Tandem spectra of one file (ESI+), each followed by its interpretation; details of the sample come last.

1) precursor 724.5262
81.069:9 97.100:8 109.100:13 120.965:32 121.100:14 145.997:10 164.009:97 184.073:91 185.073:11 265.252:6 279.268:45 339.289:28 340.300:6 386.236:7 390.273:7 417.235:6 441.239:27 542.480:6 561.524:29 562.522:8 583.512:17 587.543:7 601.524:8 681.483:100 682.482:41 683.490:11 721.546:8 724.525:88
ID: Best ion formula, uncertain: C39H76NNaO7P+. (p = 0.69). It comes off at 504 s.
Fragment ions: 81.069 C6H9+; 109.100 C8H13+; 121.100 C9H13+; 145.997 C2H6NNaO3P+; 164.009 C2H8NNaO4P+; 265.252 C18H33O+; 279.268 C19H35O+; 339.289 C21H39O3+; 340.300 C24H38N+; 390.273 C18H42NNaO4P+; 441.239 C21H39NaO6P+; 681.483 C37H71NaO7P+; 724.525 precursor

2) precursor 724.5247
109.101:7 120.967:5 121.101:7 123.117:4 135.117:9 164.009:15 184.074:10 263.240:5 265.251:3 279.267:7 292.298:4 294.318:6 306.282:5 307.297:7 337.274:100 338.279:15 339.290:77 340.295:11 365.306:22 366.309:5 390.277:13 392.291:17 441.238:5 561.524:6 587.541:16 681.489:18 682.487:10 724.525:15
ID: Unknown. It comes off at 581 s.

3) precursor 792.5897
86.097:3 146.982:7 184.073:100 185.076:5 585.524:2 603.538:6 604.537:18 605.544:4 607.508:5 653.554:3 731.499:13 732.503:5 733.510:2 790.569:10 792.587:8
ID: Ion C46H83NO7P+, likely [M+H]+ of C46H82NO7P; structure open. (p = 0.79). It comes off at 509 s.

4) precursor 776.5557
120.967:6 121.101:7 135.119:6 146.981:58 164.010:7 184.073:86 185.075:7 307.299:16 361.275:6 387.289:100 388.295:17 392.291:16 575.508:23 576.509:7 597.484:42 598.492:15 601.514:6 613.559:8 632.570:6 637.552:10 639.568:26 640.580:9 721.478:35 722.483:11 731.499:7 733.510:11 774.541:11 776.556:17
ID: Ion C43H80NNaO7P+, likely [M+Na]+ of C43H80NO7P; structure open. (p = 0.76). It comes off at 498 s.
Fragment ions: 121.101 C9H13+; 146.981 C2H5NaO4P+; 307.299 C21H39O+; 361.275 C23H37O3+; 388.295 C19H44NNaO3P+; 575.508 C40H65NO+•; 598.492 C33H70NNaO4P+; 601.514 C37H70NaO4+; 639.568 C41H76NaO3+; 731.499 C41H73NaO7P+; 776.556 precursor

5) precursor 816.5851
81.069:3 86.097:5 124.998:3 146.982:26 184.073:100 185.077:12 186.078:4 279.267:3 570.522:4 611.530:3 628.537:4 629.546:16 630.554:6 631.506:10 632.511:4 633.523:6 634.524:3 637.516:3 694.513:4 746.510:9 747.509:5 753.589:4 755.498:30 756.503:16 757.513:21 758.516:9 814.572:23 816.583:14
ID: Best ion formula, uncertain: C46H84NNaO7P+. This scan alone may not settle the call. (p = 0.80). It comes off at 519 s.
Fragment ions: 86.097 C5H12N+; 146.982 C2H5NaO4P+; 570.522 C36H69NNaO2+; 629.546 C39H74NaO4+; 694.513 C38H74NNaO6P+; 746.510 C41H74NNaO7P+; 757.513 C43H75NaO7P+; 816.583 precursor

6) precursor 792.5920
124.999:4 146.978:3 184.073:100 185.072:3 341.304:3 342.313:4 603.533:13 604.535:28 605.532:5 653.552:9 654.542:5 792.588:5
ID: Ion C46H83NO7P+, likely [M+H]+ of C46H82NO7P; structure open. (p = 0.80). It comes off at 404 s.
Fragment ions: 603.533 C39H71O4+; 653.552 C43H73O4+; 654.542 C35H77NO7P+; 792.588 precursor

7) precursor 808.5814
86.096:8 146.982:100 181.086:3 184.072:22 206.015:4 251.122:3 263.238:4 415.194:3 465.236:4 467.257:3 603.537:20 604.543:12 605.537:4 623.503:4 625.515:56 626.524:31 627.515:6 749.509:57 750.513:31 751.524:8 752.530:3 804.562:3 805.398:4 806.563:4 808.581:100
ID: The ion is C44H84NNaO8P+. (p = 0.95). It comes off at 702 s.
Fragment ions: 86.096 C5H12N+; 146.982 C2H5NaO4P+; 263.238 C18H31O+; 465.236 C23H39NaO6P+; 626.524 C35H74NNaO4P+; 749.509 C41H75NaO8P+; 751.524 C41H77NaO8P+; 808.581 precursor

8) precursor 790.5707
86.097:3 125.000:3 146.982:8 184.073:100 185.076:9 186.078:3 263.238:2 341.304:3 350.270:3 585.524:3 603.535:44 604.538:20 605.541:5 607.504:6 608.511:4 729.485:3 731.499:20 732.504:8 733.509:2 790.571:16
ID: Best ion formula, uncertain: C44H82NNaO7P+. This scan alone may not settle the call. (p = 0.70). It comes off at 511 s.
Fragment ions: 146.982 C2H5NaO4P+; 731.499 C41H73NaO7P+; 790.571 precursor

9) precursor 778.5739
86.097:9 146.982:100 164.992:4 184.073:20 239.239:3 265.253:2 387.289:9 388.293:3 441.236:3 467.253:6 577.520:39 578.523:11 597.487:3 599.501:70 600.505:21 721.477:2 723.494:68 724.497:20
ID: The ion is C45H81NO7P+. This scan alone may not settle the call. Some main peaks are unassigned, so the spectrum may be mixed. It comes off at 574 s.

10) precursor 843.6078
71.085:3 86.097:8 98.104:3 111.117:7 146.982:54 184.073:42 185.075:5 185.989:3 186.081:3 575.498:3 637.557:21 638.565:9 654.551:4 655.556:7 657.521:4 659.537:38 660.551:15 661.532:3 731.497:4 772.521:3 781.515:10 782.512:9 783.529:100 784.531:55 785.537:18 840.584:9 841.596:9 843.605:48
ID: Unknown. It comes off at 561 s.

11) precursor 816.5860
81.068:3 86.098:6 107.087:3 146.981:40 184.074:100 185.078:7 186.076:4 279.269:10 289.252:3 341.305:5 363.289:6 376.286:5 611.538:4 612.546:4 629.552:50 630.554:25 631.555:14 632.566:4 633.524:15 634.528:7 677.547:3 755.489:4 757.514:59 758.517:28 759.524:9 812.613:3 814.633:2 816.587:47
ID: Best ion formula, uncertain: C46H84NNaO7P+. This scan alone may not settle the call. (p = 0.82). It comes off at 635 s.
Fragment ions: 146.981 C2H5NaO4P+; 279.269 C19H35O+; 341.305 C21H41O3+; 363.289 C23H39O3+; 376.286 C23H38NO3+; 629.552 C41H73O4+; 757.514 C43H75NaO7P+; 816.587 precursor

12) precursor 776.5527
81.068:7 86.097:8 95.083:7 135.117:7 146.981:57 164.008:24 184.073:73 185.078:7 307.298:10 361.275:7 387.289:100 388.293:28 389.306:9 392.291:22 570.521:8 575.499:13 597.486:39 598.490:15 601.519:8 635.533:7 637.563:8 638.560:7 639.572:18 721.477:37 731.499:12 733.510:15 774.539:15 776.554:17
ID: Best ion formula, uncertain: C43H80NNaO7P+. Class: Glycerophospholipids. (p = 0.77). It comes off at 477 s.
Fragment ions: 86.097 C5H12N+; 135.117 C10H15+; 146.981 C2H5NaO4P+; 164.008 C2H8NNaO4P+; 307.298 C19H40NaO+; 361.275 C23H37O3+; 387.289 C25H39O3+; 389.306 C25H41O3+; 570.521 C36H69NNaO2+; 575.499 C35H68NaO4+; 731.499 C41H73NaO7P+; 776.554 precursor

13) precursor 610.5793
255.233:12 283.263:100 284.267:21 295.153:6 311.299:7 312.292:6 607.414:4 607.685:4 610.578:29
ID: Best ion formula, uncertain: C38H76NO4+. (p = 0.82). It comes off at 629 s.
Possible structures for C38H76NO4 [M]+ (probability): bis(2-hexadecanoyloxyethyl)-dimethylazanium, CCCCCCCCCCCCCCCC(=O)OCC[N+](C)(C)CCOC(=O)CCCCCCCCCCCCCCC: 0.36; something else: 0.64
Fragment ions: 255.233 C16H31O2+; 283.263 C18H35O2+; 610.578 precursor

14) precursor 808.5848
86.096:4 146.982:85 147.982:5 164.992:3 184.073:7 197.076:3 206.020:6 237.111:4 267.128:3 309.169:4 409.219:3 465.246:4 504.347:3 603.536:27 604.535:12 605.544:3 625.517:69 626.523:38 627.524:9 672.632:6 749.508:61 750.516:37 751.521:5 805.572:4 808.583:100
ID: Ion C44H84NNaO8P+, likely [M+Na]+ of C44H84NO8P; structure open. (p = 0.70). It comes off at 733 s.
Fragment ions: 86.096 C5H12N+; 146.982 C2H5NaO4P+; 164.992 C2H7NaO5P+; 206.020 C4H10NNaO5P+; 237.111 C13H17O4+; 309.169 C17H25O5+; 603.536 C39H71O4+; 626.523 C35H74NNaO4P+; 749.508 C41H75NaO8P+; 750.516 C41H76NaO8P+•; 808.583 precursor

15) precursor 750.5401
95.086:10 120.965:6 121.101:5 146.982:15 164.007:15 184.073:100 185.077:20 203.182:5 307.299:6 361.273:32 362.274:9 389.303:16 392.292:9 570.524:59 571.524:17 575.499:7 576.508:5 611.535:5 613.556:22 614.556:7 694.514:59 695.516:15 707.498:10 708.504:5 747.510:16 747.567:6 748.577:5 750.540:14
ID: Best ion formula, uncertain: C43H77NO7P+. This scan alone may not settle the call. (p = 0.69). It comes off at 547 s.
Fragment ions: 95.086 C7H11+; 121.101 C9H13+; 307.299 C21H39O+; 361.273 C23H37O3+; 392.292 C20H43NO4P+; 570.524 C38H68NO2+; 613.556 C41H73O3+; 694.514 C40H73NO6P+; 750.540 precursor

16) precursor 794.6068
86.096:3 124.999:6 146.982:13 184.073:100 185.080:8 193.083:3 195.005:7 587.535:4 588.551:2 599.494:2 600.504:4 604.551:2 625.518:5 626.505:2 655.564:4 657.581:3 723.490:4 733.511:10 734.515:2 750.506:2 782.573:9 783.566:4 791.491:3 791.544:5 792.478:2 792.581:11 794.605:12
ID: Best ion formula, uncertain: C46H85NO7P+. (p = 0.63). It comes off at 683 s.
Fragment ions: 185.080 C9H13O4+; 195.005 C5H8O6P+; 794.605 precursor

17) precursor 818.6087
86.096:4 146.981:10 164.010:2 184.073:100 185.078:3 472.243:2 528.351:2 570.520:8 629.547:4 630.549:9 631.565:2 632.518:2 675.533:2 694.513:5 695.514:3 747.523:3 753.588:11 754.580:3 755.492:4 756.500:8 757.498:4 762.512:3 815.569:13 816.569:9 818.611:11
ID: The ion is C48H85NO7P+. (p = 0.99). It comes off at 491 s.
Fragment ions: 86.096 C5H12N+; 818.611 precursor

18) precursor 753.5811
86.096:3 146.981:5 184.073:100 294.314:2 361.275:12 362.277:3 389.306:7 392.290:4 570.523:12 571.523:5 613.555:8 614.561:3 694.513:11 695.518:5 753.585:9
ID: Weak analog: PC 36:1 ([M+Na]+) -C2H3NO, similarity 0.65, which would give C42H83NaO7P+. It comes off at 450 s.

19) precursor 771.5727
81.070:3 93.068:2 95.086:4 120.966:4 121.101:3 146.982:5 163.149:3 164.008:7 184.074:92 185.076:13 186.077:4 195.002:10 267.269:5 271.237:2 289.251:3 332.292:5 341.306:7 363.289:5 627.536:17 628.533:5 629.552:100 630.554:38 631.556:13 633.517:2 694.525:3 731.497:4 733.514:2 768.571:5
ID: Best ion formula, uncertain: C43H81NO8P+. The selected precursor is its M+1 isotope peak. (p = 0.84). It comes off at 479 s.

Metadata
Instrument: maXis
Sample metadata: a blank or control run
Material: food
Method: C18 RP-UPLC, Bruker maXis Impact QTOF
Extract: ethanol
Title: ONR - Human Diet - QTOF
Keywords: food
